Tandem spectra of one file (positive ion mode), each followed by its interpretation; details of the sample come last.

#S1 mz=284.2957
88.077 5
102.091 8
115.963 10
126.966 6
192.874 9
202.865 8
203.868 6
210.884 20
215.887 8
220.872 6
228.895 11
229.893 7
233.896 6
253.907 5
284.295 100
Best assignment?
Likely inorganic or metal-containing ion. It comes off at 8.5 min.

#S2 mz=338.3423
81.071 37 C6H9+
83.085 60 C6H11+
95.086 40 C7H11+
97.064 54 C6H9O+
97.101 100 C7H13+
100.076 42 C5H10NO+
107.086 40 C8H11+
109.102 44 C8H13+
111.081 39 C7H11O+
111.116 57 C8H15+
114.093 41
121.101 61 C9H13+
128.106 46 C7H14NO+
135.117 88 C10H15+
149.132 64 C11H17+ loss of C11H27NO
163.147 34 C12H19+ loss of C10H25NO
321.316 36 C22H41O+ loss of NH3
338.341 47 C22H44NO+ (precursor)
Which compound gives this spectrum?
Tentatively the lipid FA 22:1 amide (C22H43NO, [M+H]+). It comes off at 9.2 min.

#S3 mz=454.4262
85.101 6 C6H13+
121.100 8
138.128 73 C9H16N+
139.130 7
149.095 5 C10H13O+
166.123 81 C10H16NO+
167.124 8
184.133 50 C10H18NO2+
185.135 7
268.300 18 C18H38N+ loss of C10H18O3
269.304 5
270.278 6 C17H36NO+ loss of C11H20O2
270.316 100 C18H40N+ loss of C10H16O3
271.318 22
408.418 33
409.423 14
436.415 26 C28H54NO2+ loss of H2O
437.419 7
What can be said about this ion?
[M+H]+ of C28H55NO3; a weak lead is 10-(octadecylamino)-10-oxodecanoic acid, CCCCCCCCCCCCCCCCCCNC(=O)CCCCCCCCC(=O)O or something close to it. Class: Fatty Acyls. It comes off at 9.2 min.
Possible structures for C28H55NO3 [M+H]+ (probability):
10-(octadecylamino)-10-oxodecanoic acid, CCCCCCCCCCCCCCCCCCNC(=O)CCCCCCCCC(=O)O 69%
other 31%

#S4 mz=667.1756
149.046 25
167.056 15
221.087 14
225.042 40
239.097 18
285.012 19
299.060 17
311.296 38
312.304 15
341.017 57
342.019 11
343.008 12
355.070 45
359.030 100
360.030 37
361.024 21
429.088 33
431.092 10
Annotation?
Likely siloxane background ion. It comes off at 9.5 min.

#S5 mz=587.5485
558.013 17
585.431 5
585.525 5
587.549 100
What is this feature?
The ion is C36H72N2NaO2+. Another ion of the same compound would help confirm this. It comes off at 9.6 min.

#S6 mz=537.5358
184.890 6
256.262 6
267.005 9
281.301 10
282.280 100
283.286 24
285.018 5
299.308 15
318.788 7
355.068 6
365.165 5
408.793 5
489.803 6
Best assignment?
The ion is C34H69N2O2+. A better scan would help confirm this. It comes off at 9.6 min.

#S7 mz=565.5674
281.295 19 C18H37N2+
282.280 100
283.283 19
299.306 24 C18H39N2O+
300.310 5
309.327 19 C20H41N2+
310.311 98 C20H40NO+
311.315 23
327.337 23 C20H43N2O+
328.340 5
565.564 8 C36H73N2O2+ (precursor)
What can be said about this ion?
The ion is C36H73N2O2+. It comes off at 9.7 min.

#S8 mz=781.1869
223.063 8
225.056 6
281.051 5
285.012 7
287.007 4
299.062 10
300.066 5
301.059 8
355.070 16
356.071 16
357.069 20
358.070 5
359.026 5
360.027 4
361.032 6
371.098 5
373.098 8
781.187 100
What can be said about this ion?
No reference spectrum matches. Formula: undetermined. It comes off at 9.9 min.

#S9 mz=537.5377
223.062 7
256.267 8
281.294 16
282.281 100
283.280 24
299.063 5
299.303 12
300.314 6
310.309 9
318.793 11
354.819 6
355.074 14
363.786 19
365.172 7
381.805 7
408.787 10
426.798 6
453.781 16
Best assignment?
The ion is C34H69N2O2+. It comes off at 10.1 min.

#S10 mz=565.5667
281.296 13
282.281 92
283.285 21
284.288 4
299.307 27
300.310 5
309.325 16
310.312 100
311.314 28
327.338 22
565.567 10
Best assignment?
Best ion formula, uncertain: C36H73N2O2+. The call may need more than this one scan. It comes off at 10.2 min.

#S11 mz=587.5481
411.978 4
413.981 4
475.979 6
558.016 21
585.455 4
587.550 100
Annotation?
The ion is C36H72N2NaO2+. Another ion of the same compound would help confirm this. It comes off at 10.3 min.

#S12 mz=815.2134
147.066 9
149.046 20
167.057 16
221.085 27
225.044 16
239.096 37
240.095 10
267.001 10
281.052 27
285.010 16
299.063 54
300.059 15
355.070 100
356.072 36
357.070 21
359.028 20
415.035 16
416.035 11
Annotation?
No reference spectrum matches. Formula: undetermined. Fragments with one fitting formula: 149.046 C6H5N4O+, 147.066 C7H7N4+. It comes off at 10.4 min.

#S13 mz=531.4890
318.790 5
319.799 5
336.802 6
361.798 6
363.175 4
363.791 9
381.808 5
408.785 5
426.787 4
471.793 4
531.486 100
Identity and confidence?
The ion is C32H64N2NaO2+. Another ion of the same compound would help confirm this. It comes off at 10.6 min.

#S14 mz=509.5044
226.217 14 C14H28NO+
253.265 13 C16H33N2+
254.248 97 C16H32NO+
255.251 17
271.275 13 C16H35N2O+
281.296 11 C18H37N2+
282.280 100 C18H36NO+
283.284 18
299.310 10
310.311 16 C20H40NO+ loss of C12H25NO
Best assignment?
[M+H]+ of C32H64N2O2; a weak lead is N-[2-(tetradecanoylamino)ethyl]hexadecanamide, CCCCCCCCCCCCCCCC(=O)NCCNC(=O)CCCCCCCCCCCCC or something close to it. Class: Fatty Acyls. It comes off at 10.6 min.
Possible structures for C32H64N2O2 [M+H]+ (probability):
N-[2-(tetradecanoylamino)ethyl]hexadecanamide, CCCCCCCCCCCCCCCC(=O)NCCNC(=O)CCCCCCCCCCCCC 50%
other 50%

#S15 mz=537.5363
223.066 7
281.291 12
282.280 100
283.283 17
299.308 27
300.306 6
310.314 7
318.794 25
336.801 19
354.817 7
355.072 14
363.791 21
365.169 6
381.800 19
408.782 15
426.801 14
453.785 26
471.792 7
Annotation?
The ion is C34H69N2O2+. Much of the strong signal is not assigned to this ion. It comes off at 10.6 min.

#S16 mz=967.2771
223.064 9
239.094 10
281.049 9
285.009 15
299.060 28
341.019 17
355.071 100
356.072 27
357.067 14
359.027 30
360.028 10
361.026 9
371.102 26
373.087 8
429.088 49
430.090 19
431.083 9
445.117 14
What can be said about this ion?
Likely siloxane background ion. It comes off at 10.9 min.

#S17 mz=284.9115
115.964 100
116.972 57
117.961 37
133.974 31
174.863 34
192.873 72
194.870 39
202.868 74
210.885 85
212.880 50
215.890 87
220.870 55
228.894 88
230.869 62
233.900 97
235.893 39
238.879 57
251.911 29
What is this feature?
Likely inorganic or metal-containing ion. It comes off at 11.1 min.

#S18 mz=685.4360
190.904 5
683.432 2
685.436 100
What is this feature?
The ion is C42H63NaO4P+. Another ion of the same compound would help confirm this. It comes off at 11.2 min.

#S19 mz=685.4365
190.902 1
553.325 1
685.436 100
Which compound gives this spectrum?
Best ion formula, uncertain: C42H63NaO4P+. Another ion of the same compound would help confirm this. It comes off at 11.2 min.

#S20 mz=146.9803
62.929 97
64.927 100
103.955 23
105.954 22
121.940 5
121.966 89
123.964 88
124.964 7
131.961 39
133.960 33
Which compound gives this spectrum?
Likely inorganic or metal-containing ion. It comes off at 11.2 min.

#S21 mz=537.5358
281.295 16 C18H37N2+
282.280 100 C18H36NO+
283.283 19
299.306 18 C18H39N2O+
Which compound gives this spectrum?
[M+H]+ of C34H68N2O2; a weak lead is N-[2-(hexadecanoylamino)ethyl]hexadecanamide, CCCCCCCCCCCCCCCC(=O)NCCNC(=O)CCCCCCCCCCCCCCC or something close to it. Class: Fatty Acyls. It comes off at 11.4 min.
Possible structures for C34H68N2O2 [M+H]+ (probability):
N-[2-(hexadecanoylamino)ethyl]hexadecanamide, CCCCCCCCCCCCCCCC(=O)NCCNC(=O)CCCCCCCCCCCCCCC 68%
other 32%

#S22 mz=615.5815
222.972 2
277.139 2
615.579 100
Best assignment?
The ion is C38H76N2NaO2+. Another ion of the same compound would help confirm this. It comes off at 11.7 min.

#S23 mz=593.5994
282.278 5
309.326 20 C20H41N2+
310.312 100 C20H40NO+
311.316 15
327.336 29 C20H43N2O+
593.598 10 C38H77N2O2+ (precursor)
Best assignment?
[M+H]+ of C38H76N2O2; probably CCCCCCCCCCCCCCCCCC(=O)NCCNC(=O)CCCCCCCCCCCCCCCCC or a near isomer. It comes off at 11.8 min.
Possible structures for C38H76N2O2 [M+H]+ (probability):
CCCCCCCCCCCCCCCCCC(=O)NCCNC(=O)CCCCCCCCCCCCCCCCC 75%
other 25%

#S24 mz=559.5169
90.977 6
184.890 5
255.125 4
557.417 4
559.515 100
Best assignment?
Likely inorganic or metal-containing ion. A better scan would help confirm this. It comes off at 11.9 min.

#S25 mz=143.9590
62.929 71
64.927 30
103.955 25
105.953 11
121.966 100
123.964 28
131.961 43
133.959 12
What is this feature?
Likely inorganic or metal-containing ion. It comes off at 12.0 min.

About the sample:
Species: Acinonyx jubatus
Mass spectrometer: maXis
Preparation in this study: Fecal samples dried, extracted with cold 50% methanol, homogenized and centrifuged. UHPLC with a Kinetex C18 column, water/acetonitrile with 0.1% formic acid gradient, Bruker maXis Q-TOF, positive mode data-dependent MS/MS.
Sample: treatment: beef-only diet; extract: 50% methanol; material: feces; method: C18 UHPLC, maXis Q-TOF, positive mode
Study: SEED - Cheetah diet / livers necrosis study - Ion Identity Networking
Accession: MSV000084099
